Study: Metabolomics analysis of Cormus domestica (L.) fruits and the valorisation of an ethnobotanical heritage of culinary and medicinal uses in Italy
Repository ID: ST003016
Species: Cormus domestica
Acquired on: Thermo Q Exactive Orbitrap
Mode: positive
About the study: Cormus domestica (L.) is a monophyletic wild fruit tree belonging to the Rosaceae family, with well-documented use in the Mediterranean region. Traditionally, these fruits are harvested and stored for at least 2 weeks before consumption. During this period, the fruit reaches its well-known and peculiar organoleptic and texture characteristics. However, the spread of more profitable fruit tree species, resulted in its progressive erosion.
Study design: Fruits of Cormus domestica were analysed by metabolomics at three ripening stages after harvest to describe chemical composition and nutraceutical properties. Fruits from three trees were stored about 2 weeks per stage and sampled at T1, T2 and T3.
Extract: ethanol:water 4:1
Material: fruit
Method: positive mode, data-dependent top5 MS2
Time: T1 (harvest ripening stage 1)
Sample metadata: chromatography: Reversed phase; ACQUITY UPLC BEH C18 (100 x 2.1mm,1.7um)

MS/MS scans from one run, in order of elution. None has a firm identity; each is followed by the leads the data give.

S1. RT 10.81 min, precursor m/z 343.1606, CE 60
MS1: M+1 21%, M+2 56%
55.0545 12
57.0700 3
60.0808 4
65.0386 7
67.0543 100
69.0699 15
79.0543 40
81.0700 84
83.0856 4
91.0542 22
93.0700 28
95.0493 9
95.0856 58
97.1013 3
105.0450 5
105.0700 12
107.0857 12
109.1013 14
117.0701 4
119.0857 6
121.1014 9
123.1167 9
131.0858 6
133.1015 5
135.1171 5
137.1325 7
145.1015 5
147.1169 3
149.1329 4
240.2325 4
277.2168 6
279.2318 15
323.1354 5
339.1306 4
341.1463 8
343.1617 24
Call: By mass alone: 137.1325 C10H17+, 131.0858 C10H11+, 123.1167 C9H15+, 121.1014 C9H13+, 119.0857 C9H11+, 109.1013 C8H13+, 107.0857 C8H11+, 105.0700 C8H9+, 105.0450 C6H5N2+, 95.0856 C7H11+, 95.0493 C6H7O+, 93.0700 C7H9+, 91.0542 C7H7+, 81.0700 C6H9+, 79.0543 C6H7+, 69.0699 C5H9+, 67.0543 C5H7+, 65.0386 C5H5+, 55.0545 C4H7+. Often a marker: 91.0542 (benzyl or tropylium); isomers are possible. Tentative formulas, best first: C20H21F2N2O+ 0.43; C14H23N4O6+ 0.24; C13H27O10+ 0.18. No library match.

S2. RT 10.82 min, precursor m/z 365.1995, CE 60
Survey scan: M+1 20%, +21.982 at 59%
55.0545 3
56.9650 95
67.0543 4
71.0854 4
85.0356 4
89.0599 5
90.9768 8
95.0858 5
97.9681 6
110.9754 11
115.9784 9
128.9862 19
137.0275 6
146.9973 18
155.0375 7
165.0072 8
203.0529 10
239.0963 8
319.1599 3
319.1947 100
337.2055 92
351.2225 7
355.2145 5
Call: Losses from the precursor: CO to 337.2055, CH2O2 to 319.1947. By mass alone: 95.0858 C7H11+, 89.0599 C4H9O2+. No confident formula. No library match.

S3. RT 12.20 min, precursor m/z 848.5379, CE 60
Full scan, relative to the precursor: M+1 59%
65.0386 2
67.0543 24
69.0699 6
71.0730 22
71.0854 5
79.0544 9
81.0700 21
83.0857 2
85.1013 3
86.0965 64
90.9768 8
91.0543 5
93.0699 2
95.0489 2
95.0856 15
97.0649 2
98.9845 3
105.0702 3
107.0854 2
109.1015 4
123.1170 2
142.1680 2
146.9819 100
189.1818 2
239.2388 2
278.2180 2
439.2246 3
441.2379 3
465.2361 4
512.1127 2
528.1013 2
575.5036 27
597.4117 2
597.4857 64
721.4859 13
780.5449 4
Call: By mass alone: 95.0856 C7H11+, 86.0965 C5H12N+, 81.0700 C6H9+, 79.0544 C6H7+, 69.0699 C5H9+, 67.0543 C5H7+. Often a marker: 86.0965 (leucine or isoleucine immonium); isomers are possible. No confident formula. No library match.
